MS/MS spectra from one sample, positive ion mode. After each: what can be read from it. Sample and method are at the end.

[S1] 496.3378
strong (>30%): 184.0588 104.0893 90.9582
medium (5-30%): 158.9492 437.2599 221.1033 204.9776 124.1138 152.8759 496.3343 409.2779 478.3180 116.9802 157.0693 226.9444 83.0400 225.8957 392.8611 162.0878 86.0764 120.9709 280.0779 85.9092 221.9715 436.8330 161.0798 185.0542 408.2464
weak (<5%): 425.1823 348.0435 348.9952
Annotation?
Ion formula probably C24H51NO7P+. This scan alone may not settle the call. tR 368 s.

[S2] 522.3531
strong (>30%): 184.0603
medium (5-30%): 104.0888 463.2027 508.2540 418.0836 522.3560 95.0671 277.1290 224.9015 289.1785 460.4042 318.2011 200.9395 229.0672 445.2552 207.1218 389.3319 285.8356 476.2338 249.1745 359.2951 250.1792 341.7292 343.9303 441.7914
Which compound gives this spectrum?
Ion formula probably C26H53NO7P+. This scan alone may not settle the call. (p = 0.57). tR 376 s.
Assigned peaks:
522.3560 C26H53NO7P+ (precursor)
359.2951 C24H39O2+ (loss of C2H14NO5P)
250.1792 C15H24NO2+
184.0603 C8H10NO4+

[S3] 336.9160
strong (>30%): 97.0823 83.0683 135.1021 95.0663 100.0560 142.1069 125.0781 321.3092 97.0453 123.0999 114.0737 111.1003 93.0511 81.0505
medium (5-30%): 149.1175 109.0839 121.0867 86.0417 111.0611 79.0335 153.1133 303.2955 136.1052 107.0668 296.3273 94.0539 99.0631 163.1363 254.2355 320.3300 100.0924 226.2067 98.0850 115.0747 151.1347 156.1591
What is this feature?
Fragments with one fitting formula: 135.1021 C6H15O3+, 121.0867 C5H13O3+. No confident formula. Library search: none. tR 379 s.

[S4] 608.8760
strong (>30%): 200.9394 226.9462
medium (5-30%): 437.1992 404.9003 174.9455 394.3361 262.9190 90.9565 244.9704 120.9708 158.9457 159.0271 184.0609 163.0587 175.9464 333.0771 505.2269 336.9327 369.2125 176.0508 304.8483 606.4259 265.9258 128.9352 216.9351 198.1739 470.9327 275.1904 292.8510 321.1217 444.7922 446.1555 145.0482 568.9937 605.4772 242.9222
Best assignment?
Reads as inorganic or metal-containing ion. This scan alone may not settle the call. (p = 0.78). tR 379 s.

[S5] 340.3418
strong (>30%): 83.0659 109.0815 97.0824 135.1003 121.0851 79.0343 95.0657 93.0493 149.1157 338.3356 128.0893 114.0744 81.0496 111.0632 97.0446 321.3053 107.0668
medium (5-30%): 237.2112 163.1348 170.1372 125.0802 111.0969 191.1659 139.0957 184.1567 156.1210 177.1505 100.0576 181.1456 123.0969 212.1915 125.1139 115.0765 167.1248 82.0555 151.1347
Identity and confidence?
Fragments with one fitting formula: 121.0851 C5H13O3+. No confident formula. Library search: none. tR 380 s.

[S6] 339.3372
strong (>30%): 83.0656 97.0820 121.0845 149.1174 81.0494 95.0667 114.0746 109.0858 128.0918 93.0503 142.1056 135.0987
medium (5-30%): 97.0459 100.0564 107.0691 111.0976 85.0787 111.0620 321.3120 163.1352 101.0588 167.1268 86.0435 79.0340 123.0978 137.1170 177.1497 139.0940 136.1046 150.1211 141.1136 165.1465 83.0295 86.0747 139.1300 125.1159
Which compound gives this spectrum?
Ion formula C21H43N2O+; adduct and structure open. This scan alone may not settle the call. Some main peaks are unassigned, so the spectrum may be mixed. tR 386 s.

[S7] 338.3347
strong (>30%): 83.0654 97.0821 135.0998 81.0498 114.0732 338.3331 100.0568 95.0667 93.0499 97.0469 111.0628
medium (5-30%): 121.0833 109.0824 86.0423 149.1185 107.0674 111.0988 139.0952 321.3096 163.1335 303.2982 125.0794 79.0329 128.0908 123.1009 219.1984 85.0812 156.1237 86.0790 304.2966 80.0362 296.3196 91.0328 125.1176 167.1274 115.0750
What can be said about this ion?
Mass differences fit H2O + NH3 to 303.2982. No confident formula. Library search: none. tR 389 s.

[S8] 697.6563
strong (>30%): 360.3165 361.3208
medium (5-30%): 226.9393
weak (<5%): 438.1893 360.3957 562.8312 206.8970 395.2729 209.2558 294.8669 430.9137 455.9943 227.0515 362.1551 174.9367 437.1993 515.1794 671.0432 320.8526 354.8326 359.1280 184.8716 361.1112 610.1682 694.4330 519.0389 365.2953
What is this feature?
Ion formula probably C44H86N2NaO2+. This scan alone may not settle the call. tR 390 s.

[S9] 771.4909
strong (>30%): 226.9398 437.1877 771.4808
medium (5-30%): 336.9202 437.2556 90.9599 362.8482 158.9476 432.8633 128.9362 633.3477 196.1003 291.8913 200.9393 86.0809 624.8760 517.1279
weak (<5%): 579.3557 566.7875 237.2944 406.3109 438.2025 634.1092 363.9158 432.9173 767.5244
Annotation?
Ion formula probably C40H72N2O10P+. This scan alone may not settle the call. Some main peaks are unassigned, so the spectrum may be mixed. tR 393 s.

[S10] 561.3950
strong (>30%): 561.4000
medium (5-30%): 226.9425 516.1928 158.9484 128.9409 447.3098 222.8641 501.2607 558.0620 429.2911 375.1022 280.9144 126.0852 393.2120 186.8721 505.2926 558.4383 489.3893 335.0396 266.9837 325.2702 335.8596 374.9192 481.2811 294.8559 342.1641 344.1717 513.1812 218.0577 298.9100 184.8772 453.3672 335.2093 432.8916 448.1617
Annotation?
Ion formula probably C28H58NaO9+. This scan alone may not settle the call. tR 400 s.

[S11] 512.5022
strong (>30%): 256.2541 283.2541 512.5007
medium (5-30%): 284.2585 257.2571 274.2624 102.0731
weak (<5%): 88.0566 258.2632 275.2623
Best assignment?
Ion formula C32H66NO3+; adduct and structure open. This scan alone may not settle the call. Some main peaks are unassigned, so the spectrum may be mixed. tR 403 s.

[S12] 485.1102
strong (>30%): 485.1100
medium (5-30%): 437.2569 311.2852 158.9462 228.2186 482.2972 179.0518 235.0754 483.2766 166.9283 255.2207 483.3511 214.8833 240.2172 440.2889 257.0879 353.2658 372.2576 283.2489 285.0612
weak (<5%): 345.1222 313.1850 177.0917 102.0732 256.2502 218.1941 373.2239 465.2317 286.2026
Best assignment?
Ion formula probably C23H21F3N2NaO3S+. This ion alone may not settle the call. tR 407 s.

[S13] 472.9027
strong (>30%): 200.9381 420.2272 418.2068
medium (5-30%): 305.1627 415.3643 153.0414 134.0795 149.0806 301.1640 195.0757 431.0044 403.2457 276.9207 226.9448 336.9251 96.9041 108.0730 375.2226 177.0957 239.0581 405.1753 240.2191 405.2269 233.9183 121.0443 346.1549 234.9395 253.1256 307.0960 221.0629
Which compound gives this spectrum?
Reads as inorganic or metal-containing ion. This scan alone may not settle the call. (p = 0.62). tR 407 s.

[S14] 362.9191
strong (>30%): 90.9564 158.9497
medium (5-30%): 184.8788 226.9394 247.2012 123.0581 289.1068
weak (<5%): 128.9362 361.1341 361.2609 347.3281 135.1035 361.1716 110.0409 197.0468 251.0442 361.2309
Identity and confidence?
Reads as inorganic or metal-containing ion. This scan alone may not settle the call. (p = 0.71). tR 409 s.

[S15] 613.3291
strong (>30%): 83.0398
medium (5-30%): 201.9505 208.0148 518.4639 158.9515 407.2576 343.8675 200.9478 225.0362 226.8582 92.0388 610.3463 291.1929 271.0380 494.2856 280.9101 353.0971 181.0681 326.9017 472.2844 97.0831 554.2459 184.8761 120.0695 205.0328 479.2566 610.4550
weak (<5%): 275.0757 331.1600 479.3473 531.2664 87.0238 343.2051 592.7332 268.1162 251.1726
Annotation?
Ion formula probably C34H37N12+. This scan alone may not settle the call. Some main peaks are unassigned, so the spectrum may be mixed. tR 414 s.

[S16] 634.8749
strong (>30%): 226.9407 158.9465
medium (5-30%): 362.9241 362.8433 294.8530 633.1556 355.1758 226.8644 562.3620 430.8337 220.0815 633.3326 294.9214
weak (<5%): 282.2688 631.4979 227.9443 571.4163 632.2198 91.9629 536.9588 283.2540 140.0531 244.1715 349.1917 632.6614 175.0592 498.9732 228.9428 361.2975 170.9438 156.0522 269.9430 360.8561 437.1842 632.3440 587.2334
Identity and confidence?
Reads as inorganic or metal-containing ion. This scan alone may not settle the call. (p = 0.77). tR 415 s.

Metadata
Instrument: maXis
Preparation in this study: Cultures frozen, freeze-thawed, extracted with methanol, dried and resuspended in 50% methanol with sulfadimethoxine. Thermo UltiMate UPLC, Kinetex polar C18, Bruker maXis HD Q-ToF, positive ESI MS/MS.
Sample metadata: method: polar C18 reverse phase, positive ESI, maXis Q-ToF; time: 72 h anaerobic incubation; strain: Propionibacterium acnes HL025PA2; run type: medium control; medium: reinforced clostridial medium with bile salts; extract: methanol
Dataset: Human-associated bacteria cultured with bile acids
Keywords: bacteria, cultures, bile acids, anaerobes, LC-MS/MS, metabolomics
